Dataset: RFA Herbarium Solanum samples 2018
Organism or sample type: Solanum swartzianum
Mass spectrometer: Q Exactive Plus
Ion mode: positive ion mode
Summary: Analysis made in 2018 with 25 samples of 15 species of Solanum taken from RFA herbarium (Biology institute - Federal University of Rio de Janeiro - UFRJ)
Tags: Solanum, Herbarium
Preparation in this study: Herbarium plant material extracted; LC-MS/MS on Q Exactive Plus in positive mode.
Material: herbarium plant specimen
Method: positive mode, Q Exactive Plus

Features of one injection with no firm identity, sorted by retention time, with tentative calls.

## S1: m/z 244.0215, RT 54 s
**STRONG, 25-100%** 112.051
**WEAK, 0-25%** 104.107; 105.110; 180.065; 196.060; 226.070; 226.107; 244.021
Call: Ion formula C7H11KNO6+; adduct and structure open. Another ion of the same compound would help confirm this.

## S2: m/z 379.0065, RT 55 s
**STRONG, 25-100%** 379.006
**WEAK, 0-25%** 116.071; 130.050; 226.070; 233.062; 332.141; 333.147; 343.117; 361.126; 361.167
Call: Fragments with one fitting formula: 130.050 C5H8NO3+, 116.071 C5H10NO2+.

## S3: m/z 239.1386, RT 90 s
**STRONG, 25-100%** 239.138 [C12H19N2O3+ precursor]
**WEAK, 0-25%** 70.066 [C4H8N+ (C8H11NO3 lost)]; 89.060; 98.060 [C5H8NO+ (C7H11NO2 lost)]; 133.086; 154.050 [C7H8NO3+ (C5H11N lost)]; 193.068; 193.097 [C10H13N2O2+ (C2H6O lost)]; 215.936; 221.063
Call: Tentative composition C12H19N2O3+. This spectrum alone may not be enough to confirm it. Confidence 0.83.
Ranked candidates for C12H18N2O3 [M+H]+: O=C1CCCN1CC(=O)N1CC(O)(C2CC2)C1 (19%) | none of these (81%)

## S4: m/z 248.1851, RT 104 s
**STRONG, 25-100%** 248.185 [C12H26NO4+ precursor]
**WEAK, 0-25%** 60.081 [C3H10N+ (C9H16O4 lost)]; 73.029 [C3H5O2+ (C9H21NO2 lost)]; 104.107 [C5H14NO+ (C7H12O3 lost)]; 145.086 [C7H13O3+ (C5H13NO lost)]; 158.117 [C8H16NO2+ (C4H10O2 lost)]; 189.112 [C9H17O4+ (C3H9N lost)]; 202.143 [C10H20NO3+ (C2H6O lost)]; 224.927; 230.044
Call: Tentative composition C12H26NO4+. Confidence 0.79.

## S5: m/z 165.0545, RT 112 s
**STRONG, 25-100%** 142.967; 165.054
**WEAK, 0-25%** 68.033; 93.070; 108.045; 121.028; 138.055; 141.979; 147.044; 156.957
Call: Tentative composition C9H9O3+.

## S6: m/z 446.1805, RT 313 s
**STRONG, 25-100%** 249.075 [C13H13O5+ (C10H15NO3 lost)]; 446.180 [C23H28NO8+ precursor]
**WEAK, 0-25%** 96.996; 167.070 [C9H11O3+]; 181.049 [C9H9O4+]; 217.048 [C12H9O4+]; 221.080 [C12H13O4+]; 385.127; 403.140; 428.170 [C23H26NO7+ (H2O lost)]
Call: Tentative composition C23H28NO8+. Confidence 0.54.

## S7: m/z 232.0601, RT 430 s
**STRONG, 25-100%** 186.055 [C11H8NO2+ (CH2O2 lost)]
**WEAK, 0-25%** 110.097; 121.065; 214.050 [C12H8NO3+ (H2O lost)]; 232.060 [C12H10NO4+ precursor]
Call: Ion C12H10NO4+, likely [M+H]+ of C12H9NO4; structure open. Confidence 0.89.
Ranked candidates for C12H9NO4 [M+H]+: 9H-carbazole-1,2,6,7-tetrol, Oc1cc2[nH]c3c(O)c(O)ccc3c2cc1O (12%) | 2-(4-nitronaphthalen-1-yl)acetic acid, O=C(O)Cc1ccc([N+](=O)[O-])c2ccccc12 (8%) | 2-(1,3-dioxoisoindol-2-yl)but-2-enoic acid, CC=C(C(=O)O)N1C(=O)c2ccccc2C1=O (4%) | none of these (76%)

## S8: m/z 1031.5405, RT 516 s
**STRONG, 25-100%** 85.029 [C4H5O2+]; 129.054 [C6H9O3+]; 253.194 [C19H25+]; 415.320 [C27H43O3+]; 869.485; 1031.541 [C51H83O21+ precursor]
**WEAK, 0-25%** 115.076 [C6H11O2+]; 147.065 [C6H11O4+]; 271.205 [C19H27O+]; 397.308
Call: Ion formula C51H83O21+; adduct and structure open. Confidence 0.99.
